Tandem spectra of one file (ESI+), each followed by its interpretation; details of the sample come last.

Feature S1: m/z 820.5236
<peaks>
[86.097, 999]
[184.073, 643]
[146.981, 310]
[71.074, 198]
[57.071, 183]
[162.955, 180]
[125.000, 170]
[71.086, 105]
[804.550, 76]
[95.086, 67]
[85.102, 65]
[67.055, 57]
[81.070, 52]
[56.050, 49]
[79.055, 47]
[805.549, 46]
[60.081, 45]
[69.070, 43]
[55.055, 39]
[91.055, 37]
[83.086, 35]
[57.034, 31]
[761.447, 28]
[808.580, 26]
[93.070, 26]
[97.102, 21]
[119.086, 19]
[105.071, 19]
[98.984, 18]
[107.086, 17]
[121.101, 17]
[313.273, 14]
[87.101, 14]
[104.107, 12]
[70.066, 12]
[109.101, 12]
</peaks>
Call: Not annotated. RT 876 s.

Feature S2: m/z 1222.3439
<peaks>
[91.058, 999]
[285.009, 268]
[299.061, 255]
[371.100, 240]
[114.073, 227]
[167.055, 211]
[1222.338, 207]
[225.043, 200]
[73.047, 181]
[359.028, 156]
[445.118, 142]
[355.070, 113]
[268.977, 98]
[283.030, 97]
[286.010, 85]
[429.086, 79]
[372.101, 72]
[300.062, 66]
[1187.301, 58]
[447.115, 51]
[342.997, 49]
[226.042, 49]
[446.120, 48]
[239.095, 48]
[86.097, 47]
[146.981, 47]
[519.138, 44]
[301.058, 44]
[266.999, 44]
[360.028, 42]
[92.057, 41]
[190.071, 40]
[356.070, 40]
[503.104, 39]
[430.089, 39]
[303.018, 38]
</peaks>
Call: Reads as siloxane background ion. Estimated probability 0.95. RT 912 s.

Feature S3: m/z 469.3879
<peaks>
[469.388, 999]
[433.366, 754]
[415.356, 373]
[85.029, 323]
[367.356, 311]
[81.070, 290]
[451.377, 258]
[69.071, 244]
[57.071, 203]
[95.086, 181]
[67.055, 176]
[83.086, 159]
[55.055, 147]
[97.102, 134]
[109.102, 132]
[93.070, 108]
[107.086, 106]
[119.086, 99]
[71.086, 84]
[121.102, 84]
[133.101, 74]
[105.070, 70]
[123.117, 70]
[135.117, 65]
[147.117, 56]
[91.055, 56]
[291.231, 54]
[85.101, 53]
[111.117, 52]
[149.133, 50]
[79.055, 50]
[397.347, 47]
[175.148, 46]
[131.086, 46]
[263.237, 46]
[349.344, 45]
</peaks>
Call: No confident match or formula. RT 866 s.

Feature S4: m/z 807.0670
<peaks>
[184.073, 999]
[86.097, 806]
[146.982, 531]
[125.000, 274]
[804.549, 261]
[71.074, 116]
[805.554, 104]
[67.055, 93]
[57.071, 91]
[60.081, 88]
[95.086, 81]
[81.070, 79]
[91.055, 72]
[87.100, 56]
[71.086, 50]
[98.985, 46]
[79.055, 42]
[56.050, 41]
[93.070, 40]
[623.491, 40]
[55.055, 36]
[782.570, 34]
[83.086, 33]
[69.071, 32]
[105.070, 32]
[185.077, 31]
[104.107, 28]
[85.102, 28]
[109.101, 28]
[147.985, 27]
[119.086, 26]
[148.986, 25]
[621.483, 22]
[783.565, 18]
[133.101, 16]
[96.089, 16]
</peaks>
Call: Not annotated. RT 928 s.

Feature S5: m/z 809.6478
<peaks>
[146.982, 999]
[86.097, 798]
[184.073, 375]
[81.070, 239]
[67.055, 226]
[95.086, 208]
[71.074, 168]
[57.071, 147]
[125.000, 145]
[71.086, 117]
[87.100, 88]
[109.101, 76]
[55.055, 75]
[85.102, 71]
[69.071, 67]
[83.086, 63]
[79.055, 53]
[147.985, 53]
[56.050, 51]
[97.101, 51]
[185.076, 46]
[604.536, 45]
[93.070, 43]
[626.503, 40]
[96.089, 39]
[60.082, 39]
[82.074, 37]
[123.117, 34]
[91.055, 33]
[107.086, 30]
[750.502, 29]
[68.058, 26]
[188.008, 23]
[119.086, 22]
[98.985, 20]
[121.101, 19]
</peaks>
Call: No confident match or formula. RT 880 s.

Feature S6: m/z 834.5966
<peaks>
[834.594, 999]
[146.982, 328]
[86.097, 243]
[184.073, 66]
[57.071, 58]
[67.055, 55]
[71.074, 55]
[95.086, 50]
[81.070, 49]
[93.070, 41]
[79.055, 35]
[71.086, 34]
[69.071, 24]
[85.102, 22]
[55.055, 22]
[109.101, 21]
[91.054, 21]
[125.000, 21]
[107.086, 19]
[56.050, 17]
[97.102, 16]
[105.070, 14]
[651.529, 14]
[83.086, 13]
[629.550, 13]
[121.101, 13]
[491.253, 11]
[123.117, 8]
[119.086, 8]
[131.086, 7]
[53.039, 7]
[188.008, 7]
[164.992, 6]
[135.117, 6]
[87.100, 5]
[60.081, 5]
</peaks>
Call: Unassigned. RT 875 s.

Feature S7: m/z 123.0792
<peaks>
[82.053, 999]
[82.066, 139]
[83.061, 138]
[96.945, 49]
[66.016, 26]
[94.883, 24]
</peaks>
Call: Unknown. RT 915 s.

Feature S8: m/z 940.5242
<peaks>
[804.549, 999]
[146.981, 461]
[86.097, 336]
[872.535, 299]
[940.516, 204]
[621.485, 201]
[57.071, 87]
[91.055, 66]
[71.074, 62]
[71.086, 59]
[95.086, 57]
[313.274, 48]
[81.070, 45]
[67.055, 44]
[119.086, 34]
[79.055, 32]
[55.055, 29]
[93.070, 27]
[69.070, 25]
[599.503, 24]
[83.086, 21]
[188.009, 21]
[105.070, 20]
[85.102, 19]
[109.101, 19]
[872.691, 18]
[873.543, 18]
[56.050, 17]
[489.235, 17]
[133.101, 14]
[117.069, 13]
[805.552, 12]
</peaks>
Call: No confident match or formula. RT 928 s.

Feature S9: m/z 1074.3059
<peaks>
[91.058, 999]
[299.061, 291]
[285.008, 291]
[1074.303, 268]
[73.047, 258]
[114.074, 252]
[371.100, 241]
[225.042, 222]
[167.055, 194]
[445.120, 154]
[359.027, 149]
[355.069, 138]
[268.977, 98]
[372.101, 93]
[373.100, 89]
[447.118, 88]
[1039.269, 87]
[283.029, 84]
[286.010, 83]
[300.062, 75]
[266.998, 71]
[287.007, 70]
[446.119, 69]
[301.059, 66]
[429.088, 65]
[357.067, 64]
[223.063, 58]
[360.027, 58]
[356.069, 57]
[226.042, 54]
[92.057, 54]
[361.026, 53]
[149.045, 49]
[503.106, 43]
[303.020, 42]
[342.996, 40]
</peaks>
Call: Reads as siloxane background ion. This scan alone may not settle the call. Estimated probability 0.93. RT 884 s.

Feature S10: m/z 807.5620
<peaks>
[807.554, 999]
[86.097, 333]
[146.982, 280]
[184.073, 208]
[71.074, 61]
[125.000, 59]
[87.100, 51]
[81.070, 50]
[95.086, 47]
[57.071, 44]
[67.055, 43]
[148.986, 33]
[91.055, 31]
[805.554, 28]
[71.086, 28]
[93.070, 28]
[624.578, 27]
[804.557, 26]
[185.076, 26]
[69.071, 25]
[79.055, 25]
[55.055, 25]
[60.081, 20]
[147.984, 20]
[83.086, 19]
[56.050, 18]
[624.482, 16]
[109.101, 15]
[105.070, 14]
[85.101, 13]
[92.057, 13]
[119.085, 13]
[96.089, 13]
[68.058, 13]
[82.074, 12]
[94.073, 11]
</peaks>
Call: Unassigned. RT 880 s.

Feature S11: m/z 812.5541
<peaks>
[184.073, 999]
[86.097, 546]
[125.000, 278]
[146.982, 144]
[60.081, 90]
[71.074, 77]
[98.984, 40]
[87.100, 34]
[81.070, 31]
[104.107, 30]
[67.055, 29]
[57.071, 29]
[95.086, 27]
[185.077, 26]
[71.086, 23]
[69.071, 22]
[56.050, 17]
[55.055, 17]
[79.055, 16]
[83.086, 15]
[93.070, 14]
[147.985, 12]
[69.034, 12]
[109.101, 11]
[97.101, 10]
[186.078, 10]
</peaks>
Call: No confident match or formula. RT 881 s.

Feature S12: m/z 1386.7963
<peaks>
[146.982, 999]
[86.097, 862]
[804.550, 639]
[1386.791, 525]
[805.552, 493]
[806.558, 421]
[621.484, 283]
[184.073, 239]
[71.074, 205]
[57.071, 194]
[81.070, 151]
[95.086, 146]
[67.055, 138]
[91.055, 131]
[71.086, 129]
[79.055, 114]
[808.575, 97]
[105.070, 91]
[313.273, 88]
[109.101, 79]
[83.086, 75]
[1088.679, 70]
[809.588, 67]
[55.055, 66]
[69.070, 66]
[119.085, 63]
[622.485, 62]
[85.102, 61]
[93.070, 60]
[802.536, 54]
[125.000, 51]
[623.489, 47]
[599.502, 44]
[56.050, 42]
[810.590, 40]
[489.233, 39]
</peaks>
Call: Unknown. RT 902 s.

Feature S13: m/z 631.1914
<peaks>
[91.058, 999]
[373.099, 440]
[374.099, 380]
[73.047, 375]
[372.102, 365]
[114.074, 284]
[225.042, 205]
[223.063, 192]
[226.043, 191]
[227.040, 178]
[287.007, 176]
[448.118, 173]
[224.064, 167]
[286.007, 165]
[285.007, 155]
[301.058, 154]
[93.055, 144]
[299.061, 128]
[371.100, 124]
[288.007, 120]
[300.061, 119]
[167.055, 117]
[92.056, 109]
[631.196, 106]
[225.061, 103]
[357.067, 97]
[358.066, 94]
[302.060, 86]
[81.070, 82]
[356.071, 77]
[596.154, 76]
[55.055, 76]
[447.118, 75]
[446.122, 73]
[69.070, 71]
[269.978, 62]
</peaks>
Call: Not annotated. RT 912 s.

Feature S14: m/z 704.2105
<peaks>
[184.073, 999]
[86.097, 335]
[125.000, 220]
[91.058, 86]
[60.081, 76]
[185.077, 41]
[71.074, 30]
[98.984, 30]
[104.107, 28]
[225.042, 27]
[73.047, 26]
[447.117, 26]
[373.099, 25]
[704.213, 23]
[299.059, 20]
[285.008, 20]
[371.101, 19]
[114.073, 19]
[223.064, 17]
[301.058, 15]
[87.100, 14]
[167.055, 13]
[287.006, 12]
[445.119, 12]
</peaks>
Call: Unknown. RT 907 s.

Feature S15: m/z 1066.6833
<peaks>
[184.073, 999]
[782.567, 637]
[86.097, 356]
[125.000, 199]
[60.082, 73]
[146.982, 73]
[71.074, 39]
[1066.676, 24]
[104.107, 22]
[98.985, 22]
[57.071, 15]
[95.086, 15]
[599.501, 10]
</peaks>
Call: Unassigned. RT 901 s.

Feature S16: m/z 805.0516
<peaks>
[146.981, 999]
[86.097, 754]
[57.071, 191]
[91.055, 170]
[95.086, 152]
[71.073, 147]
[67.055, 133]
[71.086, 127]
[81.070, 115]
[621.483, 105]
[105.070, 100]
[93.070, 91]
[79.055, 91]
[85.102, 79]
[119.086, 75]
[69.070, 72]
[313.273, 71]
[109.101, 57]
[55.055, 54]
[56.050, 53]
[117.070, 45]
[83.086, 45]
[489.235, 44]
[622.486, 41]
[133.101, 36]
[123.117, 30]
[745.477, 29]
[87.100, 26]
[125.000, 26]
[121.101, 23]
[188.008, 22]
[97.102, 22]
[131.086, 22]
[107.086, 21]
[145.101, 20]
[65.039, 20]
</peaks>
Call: Unassigned. RT 927 s.

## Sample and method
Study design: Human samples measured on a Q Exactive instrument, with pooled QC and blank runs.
Sample metadata: method: Q Exactive; run type: pooled QC
Dataset: data grenoble-08-06-2020-blabla
Accession: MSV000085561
